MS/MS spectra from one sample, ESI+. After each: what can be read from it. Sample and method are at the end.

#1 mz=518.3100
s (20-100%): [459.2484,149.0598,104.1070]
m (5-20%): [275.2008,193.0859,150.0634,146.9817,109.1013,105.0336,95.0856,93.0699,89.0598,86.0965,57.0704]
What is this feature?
By mass alone: 109.1013 C8H13+, 104.1070 C5H14NO+, 95.0856 C7H11+, 93.0699 C7H9+, 89.0598 C4H9O2+, 86.0965 C5H12N+, 57.0704 C4H9+. Often a marker: 104.1070 (choline), 89.0598 (polyethylene glycol unit); isomers are possible. Retention 246 s.

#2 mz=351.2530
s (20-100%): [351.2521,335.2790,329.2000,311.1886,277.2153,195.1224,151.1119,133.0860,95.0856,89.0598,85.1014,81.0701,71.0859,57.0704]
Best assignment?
C21H35O4+; most likely C21H34O4 as [M+H]+. No structure assigned. Estimated probability 0.90. Retention 241 s.
Peak assignments: m/z 351.2521 C21H35O4+ precursor | m/z 277.2153 C18H29O2+ | m/z 151.1119 C10H15O+ | m/z 95.0856 C7H11+ | m/z 85.1014 C6H13+ | m/z 81.0701 C6H9+ | m/z 71.0859 C5H11+ | m/z 57.0704 C4H9+

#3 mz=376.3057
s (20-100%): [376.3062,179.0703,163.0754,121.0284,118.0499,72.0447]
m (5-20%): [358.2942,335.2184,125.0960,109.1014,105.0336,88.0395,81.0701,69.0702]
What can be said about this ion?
C20H42NO5+; most likely C20H41NO5 as [M+H]+. No structure assigned. Estimated probability 0.79. Retention 227 s.
Peak assignments: m/z 376.3062 C20H42NO5+ precursor | m/z 358.2942 C20H40NO4+ | m/z 163.0754 C10H11O2+ | m/z 125.0960 C8H13O+ | m/z 121.0284 C7H5O2+ | m/z 118.0499 C4H8NO3+ | m/z 109.1014 C8H13+ | m/z 105.0336 C7H5O+ | m/z 88.0395 C3H6NO2+ | m/z 81.0701 C6H9+ | m/z 72.0447 C3H6NO+ | m/z 69.0702 C5H9+

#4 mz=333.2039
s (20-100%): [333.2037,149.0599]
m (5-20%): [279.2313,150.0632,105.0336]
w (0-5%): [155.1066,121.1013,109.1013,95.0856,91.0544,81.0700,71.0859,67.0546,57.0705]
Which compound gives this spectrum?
Tentative composition C18H30NaO4+. Another ion of the same compound would help confirm this. Estimated probability 0.87. Retention 242 s.
Peak assignments: m/z 333.2037 C18H30NaO4+ precursor | m/z 149.0599 C9H9O2+ | m/z 105.0336 C7H5O+ | m/z 95.0856 C7H11+ | m/z 81.0700 C6H9+

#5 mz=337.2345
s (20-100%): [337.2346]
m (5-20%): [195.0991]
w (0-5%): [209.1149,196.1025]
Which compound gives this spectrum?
C18H34NaO4+; most likely C18H34O4 as [M+Na]+. No structure assigned. Estimated probability 0.78. Retention 237 s.
Candidates for C18H34O4 [M+Na]+, with the chance of each: Dibutyl sebacate, CCCCOC(=O)CCCCCCCCC(=O)OCCCC, p=0.30 | not listed, p=0.70
Peak assignments: m/z 337.2346 C18H34NaO4+ precursor | m/z 209.1149 C10H18NaO3+ | m/z 195.0991 C9H16NaO3+

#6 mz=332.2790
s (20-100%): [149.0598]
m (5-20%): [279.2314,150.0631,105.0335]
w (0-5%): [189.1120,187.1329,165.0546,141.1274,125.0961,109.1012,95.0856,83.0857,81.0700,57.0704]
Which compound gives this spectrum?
C18H38NO4+; most likely C18H34O4 as [M+NH4]+. No structure assigned. Retention 237 s.

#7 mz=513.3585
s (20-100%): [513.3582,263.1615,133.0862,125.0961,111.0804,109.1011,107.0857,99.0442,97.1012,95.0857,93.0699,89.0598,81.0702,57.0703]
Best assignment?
Tentative composition C32H49O5+. Estimated probability 0.60. Retention 242 s.
Peak assignments: m/z 513.3582 C32H49O5+ precursor | m/z 125.0961 C8H13O+ | m/z 111.0804 C7H11O+ | m/z 109.1011 C8H13+ | m/z 107.0857 C8H11+ | m/z 99.0442 C5H7O2+ | m/z 97.1012 C7H13+ | m/z 95.0857 C7H11+ | m/z 93.0699 C7H9+ | m/z 81.0702 C6H9+ | m/z 57.0703 C4H9+

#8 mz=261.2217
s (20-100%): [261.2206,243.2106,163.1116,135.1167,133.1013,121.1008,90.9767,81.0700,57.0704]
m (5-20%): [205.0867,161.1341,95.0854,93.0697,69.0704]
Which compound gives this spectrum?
The ion is C18H29O+. Estimated probability 1.00. Retention 229 s.
Peak assignments: m/z 261.2206 C18H29O+ precursor | m/z 243.2106 C18H27+ | m/z 163.1116 C11H15O+ | m/z 135.1167 C10H15+ | m/z 133.1013 C10H13+ | m/z 121.1008 C9H13+ | m/z 95.0854 C7H11+ | m/z 93.0697 C7H9+ | m/z 81.0700 C6H9+ | m/z 69.0704 C5H9+ | m/z 57.0704 C4H9+

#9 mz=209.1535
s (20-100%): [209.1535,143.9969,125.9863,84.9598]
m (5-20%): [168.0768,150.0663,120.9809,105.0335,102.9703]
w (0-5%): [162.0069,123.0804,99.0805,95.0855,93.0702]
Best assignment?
The ion is C13H21O2+. A better scan would help confirm this. Some main peaks are unassigned, so the spectrum may be mixed. Retention 230 s.

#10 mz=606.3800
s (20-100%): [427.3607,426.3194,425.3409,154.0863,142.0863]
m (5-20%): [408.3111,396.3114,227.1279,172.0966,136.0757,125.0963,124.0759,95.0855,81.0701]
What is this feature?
Neutral losses: C6H12O6 to 426.3194. By mass alone: 95.0855 C7H11+, 81.0701 C6H9+. Retention 227 s.

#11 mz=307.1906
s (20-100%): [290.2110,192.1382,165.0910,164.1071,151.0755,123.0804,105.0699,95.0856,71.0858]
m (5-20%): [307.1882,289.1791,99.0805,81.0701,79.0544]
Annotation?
The ion is C18H27O4+. A better scan would help confirm this. Estimated probability 0.92. Retention 239 s.
Peak assignments: m/z 307.1882 C18H27O4+ precursor | m/z 289.1791 C18H25O3+ | m/z 165.0910 C10H13O2+ | m/z 151.0755 C9H11O2+ | m/z 123.0804 C8H11O+ | m/z 105.0699 C8H9+ | m/z 99.0805 C6H11O+ | m/z 95.0856 C7H11+ | m/z 81.0701 C6H9+ | m/z 79.0544 C6H7+ | m/z 71.0858 C5H11+

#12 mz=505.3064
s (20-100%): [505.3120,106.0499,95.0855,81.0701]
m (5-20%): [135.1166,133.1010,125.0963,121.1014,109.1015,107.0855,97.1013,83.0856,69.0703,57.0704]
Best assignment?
By mass alone: 135.1166 C10H15+, 133.1010 C10H13+, 121.1014 C9H13+, 109.1015 C8H13+, 107.0855 C8H11+, 106.0499 C3H8NO3+, 97.1013 C7H13+, 95.0855 C7H11+, 83.0856 C6H11+, 81.0701 C6H9+, 69.0703 C5H9+, 57.0704 C4H9+. Formula candidates: C31H41N2O4+ 0.26. Retention 239 s.

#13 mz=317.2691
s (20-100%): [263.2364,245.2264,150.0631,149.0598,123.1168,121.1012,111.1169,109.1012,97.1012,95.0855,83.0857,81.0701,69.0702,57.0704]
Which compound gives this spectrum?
[M+H]+ of C18H36O4; probably 9,10-Dihydroxystearic acid, CCCCCCCCC(O)C(O)CCCCCCCC(=O)O or a near isomer. Likely class: Fatty Acyls. Estimated probability 0.81. Retention 228 s.
Peak assignments: m/z 263.2364 C18H31O+ | m/z 245.2264 C18H29+ | m/z 123.1168 C9H15+ | m/z 121.1012 C9H13+ | m/z 111.1169 C8H15+ | m/z 109.1012 C8H13+ | m/z 97.1012 C7H13+ | m/z 95.0855 C7H11+ | m/z 83.0857 C6H11+ | m/z 81.0701 C6H9+ | m/z 69.0702 C5H9+ | m/z 57.0704 C4H9+

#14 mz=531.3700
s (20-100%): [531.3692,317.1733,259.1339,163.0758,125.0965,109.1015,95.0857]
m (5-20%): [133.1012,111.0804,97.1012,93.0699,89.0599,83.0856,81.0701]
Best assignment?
C30H52NaO6+; most likely C30H52O6 as [M+Na]+. No structure assigned. Estimated probability 0.78. Retention 240 s.
Candidates for C30H52O6 [M+Na]+, with the chance of each: CC(C)=CCCC1(C)OC(C)(C2CCC(C3(C)CCC(C4(C)CCC(C(C)(C)O)O4)O3)O2)CCC1O, p=0.21 | CC(C)=CCCC(C)(O)C1CCC(C)(C2CCC(C3(C)CCC(C4(C)CCC(C(C)(C)O)O4)O3)O2)O1, p=0.05 | not listed, p=0.74
Peak assignments: m/z 531.3692 C30H52NaO6+ precursor | m/z 317.1733 C17H26NaO4+ | m/z 259.1339 C16H19O3+ | m/z 163.0758 C10H11O2+ | m/z 133.1012 C10H13+ | m/z 125.0965 C8H13O+ | m/z 111.0804 C7H11O+ | m/z 109.1015 C8H13+ | m/z 97.1012 C7H13+ | m/z 95.0857 C7H11+ | m/z 93.0699 C7H9+ | m/z 83.0856 C6H11+ | m/z 81.0701 C6H9+

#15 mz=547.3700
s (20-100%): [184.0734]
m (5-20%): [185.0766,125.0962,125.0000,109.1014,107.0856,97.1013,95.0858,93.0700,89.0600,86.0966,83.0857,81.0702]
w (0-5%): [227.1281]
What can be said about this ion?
By mass alone: 109.1014 C8H13+, 107.0856 C8H11+, 97.1013 C7H13+, 95.0858 C7H11+, 93.0700 C7H9+, 89.0600 C4H9O2+, 86.0966 C5H12N+, 83.0857 C6H11+, 81.0702 C6H9+. Retention 242 s.

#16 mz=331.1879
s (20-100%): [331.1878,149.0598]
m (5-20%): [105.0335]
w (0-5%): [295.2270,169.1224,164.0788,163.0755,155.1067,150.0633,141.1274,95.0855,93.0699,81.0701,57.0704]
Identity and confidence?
Tentatively 2-(2-heptoxyethoxy)ethyl benzoate, CCCCCCCOCCOCCOC(=O)c1ccccc1 (C18H28O4, [M+Na]+). Estimated probability 0.54. Retention 244 s.
Candidates for C18H28O4 [M+Na]+, with the chance of each: 2-(2-heptoxyethoxy)ethyl benzoate, CCCCCCCOCCOCCOC(=O)c1ccccc1, p=0.54 | not listed, p=0.46
Peak assignments: m/z 331.1878 C18H28NaO4+ precursor | m/z 169.1224 C10H17O2+ | m/z 163.0755 C10H11O2+ | m/z 155.1067 C9H15O2+ | m/z 149.0598 C9H9O2+ | m/z 105.0335 C7H5O+

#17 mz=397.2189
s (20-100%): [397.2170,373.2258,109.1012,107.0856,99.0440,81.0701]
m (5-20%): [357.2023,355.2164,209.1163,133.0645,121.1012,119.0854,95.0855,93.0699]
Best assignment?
By mass alone: 121.1012 C9H13+, 119.0854 C9H11+, 109.1012 C8H13+, 107.0856 C8H11+, 95.0855 C7H11+, 93.0699 C7H9+, 81.0701 C6H9+. Retention 226 s.

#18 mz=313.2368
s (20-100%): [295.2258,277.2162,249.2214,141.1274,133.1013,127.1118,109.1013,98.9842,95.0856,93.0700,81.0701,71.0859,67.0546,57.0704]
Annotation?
The ion is C18H33O4+. Estimated probability 1.00. Retention 246 s.
Peak assignments: m/z 295.2258 C18H31O3+ | m/z 277.2162 C18H29O2+ | m/z 249.2214 C17H29O+ | m/z 141.1274 C9H17O+ | m/z 133.1013 C10H13+ | m/z 127.1118 C8H15O+ | m/z 109.1013 C8H13+ | m/z 95.0856 C7H11+ | m/z 93.0700 C7H9+ | m/z 81.0701 C6H9+ | m/z 71.0859 C5H11+ | m/z 67.0546 C5H7+ | m/z 57.0704 C4H9+

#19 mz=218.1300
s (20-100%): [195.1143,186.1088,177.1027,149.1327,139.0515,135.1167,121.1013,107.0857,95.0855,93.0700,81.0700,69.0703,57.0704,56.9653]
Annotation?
By mass alone: 149.1327 C11H17+, 135.1167 C10H15+, 121.1013 C9H13+, 107.0857 C8H11+, 95.0855 C7H11+, 93.0700 C7H9+, 81.0700 C6H9+, 69.0703 C5H9+, 57.0704 C4H9+. Retention 241 s.

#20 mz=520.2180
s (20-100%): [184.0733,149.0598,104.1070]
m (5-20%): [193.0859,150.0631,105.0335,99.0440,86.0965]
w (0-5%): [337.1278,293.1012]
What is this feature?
By mass alone: 104.1070 C5H14NO+, 86.0965 C5H12N+. Often a marker: 104.1070 (choline); isomers are possible. Retention 236 s.

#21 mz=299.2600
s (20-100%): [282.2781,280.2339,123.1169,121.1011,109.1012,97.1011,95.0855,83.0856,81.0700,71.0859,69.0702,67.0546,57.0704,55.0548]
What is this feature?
C18H35O3+; most likely C18H34O3 as [M+H]+. No structure assigned. Likely class: Fatty Acyls. Estimated probability 0.81. Retention 248 s.
Candidates for C18H34O3 [M+H]+, with the chance of each: 9-Oxooctadecanoic acid, CCCCCCCCCC(=O)CCCCCCCC(=O)O, p=0.46 | 10-Oxooctadecanoic acid, CCCCCCCCC(=O)CCCCCCCCC(=O)O, p=0.05 | FA 18:1+1O, CCCCCCCCC1OC1CCCCCCCC(=O)O, p=0.04 | not listed, p=0.45
Peak assignments: m/z 123.1169 C9H15+ | m/z 121.1011 C9H13+ | m/z 109.1012 C8H13+ | m/z 97.1011 C7H13+ | m/z 95.0855 C7H11+ | m/z 83.0856 C6H11+ | m/z 81.0700 C6H9+ | m/z 71.0859 C5H11+ | m/z 69.0702 C5H9+ | m/z 67.0546 C5H7+ | m/z 57.0704 C4H9+ | m/z 55.0548 C4H7+

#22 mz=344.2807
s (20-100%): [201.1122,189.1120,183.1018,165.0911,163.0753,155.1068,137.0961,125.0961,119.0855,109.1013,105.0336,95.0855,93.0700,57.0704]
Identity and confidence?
Tentative composition C19H38NO4+. Estimated probability 0.60. Retention 225 s.
Peak assignments: m/z 201.1122 C10H17O4+ | m/z 189.1120 C9H17O4+ | m/z 183.1018 C10H15O3+ | m/z 165.0911 C10H13O2+ | m/z 163.0753 C10H11O2+ | m/z 155.1068 C9H15O2+ | m/z 137.0961 C9H13O+ | m/z 125.0961 C8H13O+ | m/z 119.0855 C9H11+ | m/z 109.1013 C8H13+ | m/z 105.0336 C7H5O+ | m/z 95.0855 C7H11+ | m/z 93.0700 C7H9+ | m/z 57.0704 C4H9+

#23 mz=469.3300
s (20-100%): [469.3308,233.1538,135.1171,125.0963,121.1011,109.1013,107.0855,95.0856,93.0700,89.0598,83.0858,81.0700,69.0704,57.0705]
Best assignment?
By mass alone: 135.1171 C10H15+, 121.1011 C9H13+, 109.1013 C8H13+, 107.0855 C8H11+, 95.0856 C7H11+, 93.0700 C7H9+, 89.0598 C4H9O2+, 83.0858 C6H11+, 81.0700 C6H9+, 69.0704 C5H9+, 57.0705 C4H9+. Often a marker: 89.0598 (polyethylene glycol unit); isomers are possible. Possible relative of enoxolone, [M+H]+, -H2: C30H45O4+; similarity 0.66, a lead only. Retention 244 s.

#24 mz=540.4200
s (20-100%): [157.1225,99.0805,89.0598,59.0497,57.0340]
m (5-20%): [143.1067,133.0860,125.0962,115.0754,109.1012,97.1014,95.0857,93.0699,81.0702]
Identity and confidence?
By mass alone: 109.1012 C8H13+, 97.1014 C7H13+, 95.0857 C7H11+, 93.0699 C7H9+, 89.0598 C4H9O2+, 81.0702 C6H9+, 59.0497 C3H7O+, 57.0340 C3H5O+. Often a marker: 89.0598 (polyethylene glycol unit); isomers are possible. Retention 239 s.

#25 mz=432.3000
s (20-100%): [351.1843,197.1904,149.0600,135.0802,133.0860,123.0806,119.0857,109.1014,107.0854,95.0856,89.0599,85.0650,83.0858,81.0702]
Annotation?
By mass alone: 119.0857 C9H11+, 109.1014 C8H13+, 107.0854 C8H11+, 95.0856 C7H11+, 89.0599 C4H9O2+, 83.0858 C6H11+, 81.0702 C6H9+. Often a marker: 89.0599 (polyethylene glycol unit); isomers are possible. Retention 229 s.

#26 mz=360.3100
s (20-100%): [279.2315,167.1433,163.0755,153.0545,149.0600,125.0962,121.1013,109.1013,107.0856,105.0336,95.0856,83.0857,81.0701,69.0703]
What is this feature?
Tentative composition C20H42NO4+. Estimated probability 0.59. Retention 240 s.
Peak assignments: m/z 279.2315 C18H31O2+ | m/z 167.1433 C11H19O+ | m/z 125.0962 C8H13O+ | m/z 121.1013 C9H13+ | m/z 109.1013 C8H13+ | m/z 107.0856 C8H11+ | m/z 105.0336 C7H5O+ | m/z 95.0856 C7H11+ | m/z 83.0857 C6H11+ | m/z 81.0701 C6H9+ | m/z 69.0703 C5H9+

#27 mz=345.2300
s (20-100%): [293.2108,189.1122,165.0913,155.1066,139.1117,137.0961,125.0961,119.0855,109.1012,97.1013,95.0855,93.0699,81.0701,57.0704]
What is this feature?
Tentative composition C18H33O6+. Estimated probability 0.87. Retention 227 s.
Peak assignments: m/z 189.1122 C9H17O4+ | m/z 165.0913 C10H13O2+ | m/z 155.1066 C9H15O2+ | m/z 139.1117 C9H15O+ | m/z 137.0961 C9H13O+ | m/z 125.0961 C8H13O+ | m/z 119.0855 C9H11+ | m/z 109.1012 C8H13+ | m/z 97.1013 C7H13+ | m/z 95.0855 C7H11+ | m/z 93.0699 C7H9+ | m/z 81.0701 C6H9+ | m/z 57.0704 C4H9+

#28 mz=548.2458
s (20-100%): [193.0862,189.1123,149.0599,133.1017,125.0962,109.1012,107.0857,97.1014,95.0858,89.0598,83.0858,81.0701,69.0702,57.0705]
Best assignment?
By mass alone: 133.1017 C10H13+, 109.1012 C8H13+, 107.0857 C8H11+, 97.1014 C7H13+, 95.0858 C7H11+, 89.0598 C4H9O2+, 83.0858 C6H11+, 81.0701 C6H9+, 69.0702 C5H9+, 57.0705 C4H9+. Often a marker: 89.0598 (polyethylene glycol unit); isomers are possible. Formula candidates: C21H43NO13P+ 0.13. Retention 236 s.

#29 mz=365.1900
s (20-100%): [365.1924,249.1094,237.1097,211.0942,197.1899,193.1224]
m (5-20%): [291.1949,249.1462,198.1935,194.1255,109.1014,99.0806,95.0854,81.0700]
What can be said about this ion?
By mass alone: 109.1014 C8H13+, 95.0854 C7H11+, 81.0700 C6H9+. Retention 228 s.

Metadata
Source: Homo sapiens
Instrument: Q Exactive
This injection: extract: ethanol-water (9:1); time: day 7; material: oral cavity swab; method: C18 reverse phase, positive ESI, Q Exactive
